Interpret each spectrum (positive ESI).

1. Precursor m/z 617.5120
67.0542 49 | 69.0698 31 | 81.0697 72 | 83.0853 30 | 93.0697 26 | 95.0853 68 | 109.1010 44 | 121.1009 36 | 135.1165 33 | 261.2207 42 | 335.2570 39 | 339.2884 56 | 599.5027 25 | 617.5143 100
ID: Ion formula probably C39H69O5+. (p = 0.70). It comes off at 529 s.

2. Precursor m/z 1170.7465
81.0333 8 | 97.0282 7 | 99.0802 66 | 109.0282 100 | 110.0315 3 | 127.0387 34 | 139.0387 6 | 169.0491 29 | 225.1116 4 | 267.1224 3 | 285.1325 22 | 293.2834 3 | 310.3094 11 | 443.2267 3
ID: Ion formula probably C62H108NO19+. (p = 0.51). It comes off at 518 s.

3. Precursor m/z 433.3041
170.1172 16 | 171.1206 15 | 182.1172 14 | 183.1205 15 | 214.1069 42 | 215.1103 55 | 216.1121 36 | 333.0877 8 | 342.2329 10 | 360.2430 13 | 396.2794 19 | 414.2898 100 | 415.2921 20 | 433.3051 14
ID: Ion formula probably C25H41N2O4+. This ion alone may not settle the call. It comes off at 529 s.

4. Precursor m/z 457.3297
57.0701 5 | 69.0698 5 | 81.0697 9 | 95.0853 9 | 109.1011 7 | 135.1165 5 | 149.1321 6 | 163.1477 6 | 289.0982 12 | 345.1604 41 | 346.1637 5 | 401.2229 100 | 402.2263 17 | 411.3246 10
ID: Ion formula probably C29H45O4+. Some main peaks are unassigned, so the spectrum may be mixed. It comes off at 527 s.

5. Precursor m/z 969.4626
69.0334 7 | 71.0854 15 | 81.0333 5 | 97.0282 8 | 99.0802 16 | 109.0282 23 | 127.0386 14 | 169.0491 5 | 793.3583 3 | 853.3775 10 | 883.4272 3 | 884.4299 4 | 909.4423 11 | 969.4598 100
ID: Ion formula probably C46H74NaO20+. (p = 0.51). It comes off at 522 s.

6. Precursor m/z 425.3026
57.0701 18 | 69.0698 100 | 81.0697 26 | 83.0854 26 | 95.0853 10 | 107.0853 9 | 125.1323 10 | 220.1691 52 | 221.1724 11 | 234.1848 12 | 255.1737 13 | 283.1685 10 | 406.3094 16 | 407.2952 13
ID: The ion is C28H41O3+. This scan alone may not settle the call. (p = 0.95). It comes off at 520 s.

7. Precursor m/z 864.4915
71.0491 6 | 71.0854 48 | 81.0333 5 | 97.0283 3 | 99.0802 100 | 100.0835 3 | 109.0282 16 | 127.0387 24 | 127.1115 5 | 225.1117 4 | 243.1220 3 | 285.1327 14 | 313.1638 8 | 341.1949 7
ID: By mass alone: 127.0387 C6H7O3+, 109.0282 C6H5O2+, 99.0802 C6H11O+, 71.0854 C5H11+, 71.0491 C4H7O+. It comes off at 522 s.

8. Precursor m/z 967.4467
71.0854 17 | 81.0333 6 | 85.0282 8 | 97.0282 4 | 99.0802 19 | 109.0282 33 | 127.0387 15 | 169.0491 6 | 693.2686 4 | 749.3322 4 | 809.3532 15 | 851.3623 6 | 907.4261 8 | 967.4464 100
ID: Ion formula probably C46H72NaO20+. (p = 0.64). It comes off at 526 s.

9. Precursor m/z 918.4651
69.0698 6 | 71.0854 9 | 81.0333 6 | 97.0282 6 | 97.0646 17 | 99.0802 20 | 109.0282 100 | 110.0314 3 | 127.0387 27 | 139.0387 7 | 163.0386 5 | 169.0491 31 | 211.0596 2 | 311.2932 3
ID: C44H72NO19+; most likely C44H68O19 as [M+NH4]+. No structure assigned. (p = 0.74). It comes off at 528 s.

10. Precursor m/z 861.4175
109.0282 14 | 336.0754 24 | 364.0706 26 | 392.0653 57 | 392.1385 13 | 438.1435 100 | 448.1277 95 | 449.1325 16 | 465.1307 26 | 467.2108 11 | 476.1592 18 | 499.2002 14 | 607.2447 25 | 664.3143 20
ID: By mass alone: 109.0282 C6H5O2+. It comes off at 520 s.

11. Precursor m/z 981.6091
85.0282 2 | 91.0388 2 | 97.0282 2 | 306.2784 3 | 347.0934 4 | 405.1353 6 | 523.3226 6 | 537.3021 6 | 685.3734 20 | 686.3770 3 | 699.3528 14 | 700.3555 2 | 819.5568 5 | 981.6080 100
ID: Neutral losses: C6H10O5 to 819.5568. By mass alone: 97.0282 C5H5O2+, 91.0388 C3H7O3+, 85.0282 C4H5O2+. It comes off at 529 s.

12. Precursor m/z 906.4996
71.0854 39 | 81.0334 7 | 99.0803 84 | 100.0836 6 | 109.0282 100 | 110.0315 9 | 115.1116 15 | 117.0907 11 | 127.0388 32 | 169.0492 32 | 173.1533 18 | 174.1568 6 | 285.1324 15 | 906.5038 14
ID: Ion formula probably C44H76NO18+. (p = 0.69). It comes off at 516 s.

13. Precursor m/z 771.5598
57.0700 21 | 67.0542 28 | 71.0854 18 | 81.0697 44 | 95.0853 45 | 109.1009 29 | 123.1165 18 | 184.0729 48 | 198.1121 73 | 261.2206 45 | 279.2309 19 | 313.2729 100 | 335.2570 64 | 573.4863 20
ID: By mass alone: 109.1009 C8H13+, 95.0853 C7H11+, 81.0697 C6H9+, 67.0542 C5H7+, 57.0700 C4H9+. It comes off at 527 s.

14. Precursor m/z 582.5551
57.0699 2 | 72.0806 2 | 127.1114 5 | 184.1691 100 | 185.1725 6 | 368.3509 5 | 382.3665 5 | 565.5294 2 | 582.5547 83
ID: Ion formula probably C35H72N3O3+. This scan alone may not settle the call. (p = 0.71). It comes off at 522 s.

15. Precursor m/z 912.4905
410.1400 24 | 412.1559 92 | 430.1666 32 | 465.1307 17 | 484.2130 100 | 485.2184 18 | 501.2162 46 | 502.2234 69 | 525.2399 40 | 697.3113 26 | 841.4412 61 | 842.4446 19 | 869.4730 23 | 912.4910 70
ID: No confident match or formula. It comes off at 521 s.

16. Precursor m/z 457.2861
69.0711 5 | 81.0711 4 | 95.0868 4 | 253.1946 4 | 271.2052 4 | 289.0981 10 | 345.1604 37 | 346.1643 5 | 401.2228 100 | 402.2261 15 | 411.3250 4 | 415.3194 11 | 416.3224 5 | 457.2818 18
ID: Ion formula probably C28H42O3P+. This scan alone may not settle the call. (p = 0.69). It comes off at 529 s.
Chance of each structure for C28H41O3P [M+H]+: 17% CC(C)(C)c1cc(C(C)(C)C)c2op(O)oc3c(C(C)(C)C)cc(C(C)(C)C)cc3c2c1; 83% none of these

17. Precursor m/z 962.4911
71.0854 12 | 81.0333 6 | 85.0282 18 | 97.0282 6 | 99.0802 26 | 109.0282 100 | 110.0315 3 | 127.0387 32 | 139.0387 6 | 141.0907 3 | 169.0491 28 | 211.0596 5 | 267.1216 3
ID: Ion formula probably C46H76NO20+. (p = 0.60). It comes off at 526 s.

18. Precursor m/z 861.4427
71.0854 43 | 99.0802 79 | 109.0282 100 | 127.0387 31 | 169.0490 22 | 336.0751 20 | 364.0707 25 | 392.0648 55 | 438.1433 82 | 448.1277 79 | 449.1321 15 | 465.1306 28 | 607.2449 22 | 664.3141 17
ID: Ion formula probably C42H69O18+. This ion alone may not settle the call. (p = 0.72). It comes off at 518 s.

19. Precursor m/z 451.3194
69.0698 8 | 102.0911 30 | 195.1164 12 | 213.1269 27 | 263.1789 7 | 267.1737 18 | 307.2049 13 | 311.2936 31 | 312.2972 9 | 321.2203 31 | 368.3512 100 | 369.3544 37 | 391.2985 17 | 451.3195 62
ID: Ion formula probably C30H43O3+. It comes off at 520 s.

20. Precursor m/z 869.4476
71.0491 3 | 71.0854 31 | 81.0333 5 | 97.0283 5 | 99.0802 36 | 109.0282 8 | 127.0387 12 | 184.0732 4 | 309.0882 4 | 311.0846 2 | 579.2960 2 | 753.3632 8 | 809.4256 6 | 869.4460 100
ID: Ion formula probably C42H70NaO17+. (p = 0.67). It comes off at 523 s.

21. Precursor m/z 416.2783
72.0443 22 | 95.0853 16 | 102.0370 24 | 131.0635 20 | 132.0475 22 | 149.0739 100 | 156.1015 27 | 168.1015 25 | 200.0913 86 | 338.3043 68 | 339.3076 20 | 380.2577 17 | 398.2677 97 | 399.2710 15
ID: C25H38NO4+; most likely C25H37NO4 as [M+H]+. No structure assigned. (p = 0.95). It comes off at 523 s.
Chance of each structure for C25H37NO4 [M+H]+: 17% CC1CC(C)C2C(C=CC(C3(C)OC3C)C2C(=O)C2=C(O)C(C(C)C)N(C)C2=O)C1; 83% none of these

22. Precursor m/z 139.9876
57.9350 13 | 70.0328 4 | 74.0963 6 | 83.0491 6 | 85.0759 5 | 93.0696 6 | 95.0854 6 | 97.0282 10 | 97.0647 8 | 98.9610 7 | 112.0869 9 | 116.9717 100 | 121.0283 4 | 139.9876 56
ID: Not annotated. It comes off at 520 s.

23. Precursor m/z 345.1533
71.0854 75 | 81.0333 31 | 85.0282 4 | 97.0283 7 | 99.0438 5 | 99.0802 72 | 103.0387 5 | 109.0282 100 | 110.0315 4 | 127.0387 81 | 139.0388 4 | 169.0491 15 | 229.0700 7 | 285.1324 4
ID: Ion formula probably C16H25O8+. (p = 0.88). It comes off at 516 s.

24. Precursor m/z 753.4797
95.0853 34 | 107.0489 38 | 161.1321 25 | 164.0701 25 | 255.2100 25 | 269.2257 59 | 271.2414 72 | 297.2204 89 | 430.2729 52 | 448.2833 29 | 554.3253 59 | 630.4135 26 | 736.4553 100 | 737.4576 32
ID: Candidate ion formulas, none certain: C47H65N2O6+ 0.24. Neutral losses: NH3 to 736.4553. By mass alone: 161.1321 C12H17+, 107.0489 C7H7O+, 95.0853 C7H11+. It comes off at 524 s.

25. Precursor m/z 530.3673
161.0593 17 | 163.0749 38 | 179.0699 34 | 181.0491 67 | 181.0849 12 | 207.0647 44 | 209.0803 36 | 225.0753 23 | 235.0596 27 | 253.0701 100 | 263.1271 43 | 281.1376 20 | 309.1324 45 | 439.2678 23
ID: C28H52NO8+; most likely C28H48O8 as [M+NH4]+. No structure assigned. (p = 0.86). It comes off at 523 s.

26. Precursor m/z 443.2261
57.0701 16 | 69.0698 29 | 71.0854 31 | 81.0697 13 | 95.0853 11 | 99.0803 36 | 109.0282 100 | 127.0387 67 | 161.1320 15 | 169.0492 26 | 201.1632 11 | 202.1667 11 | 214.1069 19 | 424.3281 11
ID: Ion formula probably C22H35O9+. (p = 0.83). It comes off at 525 s.

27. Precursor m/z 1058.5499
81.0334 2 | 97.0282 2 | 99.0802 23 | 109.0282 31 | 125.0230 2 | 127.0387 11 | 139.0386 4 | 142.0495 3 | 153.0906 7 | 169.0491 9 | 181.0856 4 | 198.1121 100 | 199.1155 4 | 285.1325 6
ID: By mass alone: 127.0387 C6H7O3+, 109.0282 C6H5O2+, 99.0802 C6H11O+. It comes off at 517 s.

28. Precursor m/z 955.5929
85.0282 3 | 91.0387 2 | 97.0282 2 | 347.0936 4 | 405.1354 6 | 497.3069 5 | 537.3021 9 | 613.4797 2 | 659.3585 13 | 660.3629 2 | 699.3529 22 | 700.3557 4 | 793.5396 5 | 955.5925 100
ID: Neutral losses: C6H10O5 to 793.5396. By mass alone: 97.0282 C5H5O2+, 91.0387 C3H7O3+, 85.0282 C4H5O2+. It comes off at 526 s.

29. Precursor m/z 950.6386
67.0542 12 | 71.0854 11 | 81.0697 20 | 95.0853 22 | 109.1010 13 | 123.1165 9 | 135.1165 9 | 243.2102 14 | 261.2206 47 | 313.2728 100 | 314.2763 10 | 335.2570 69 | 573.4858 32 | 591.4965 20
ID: By mass alone: 109.1010 C8H13+, 95.0853 C7H11+, 81.0697 C6H9+, 71.0854 C5H11+, 67.0542 C5H7+. It comes off at 526 s.

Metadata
MS platform: Q Exactive
Sample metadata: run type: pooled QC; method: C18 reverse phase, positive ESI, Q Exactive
Title: Chemical and Genetic Fungal Diversity
Repository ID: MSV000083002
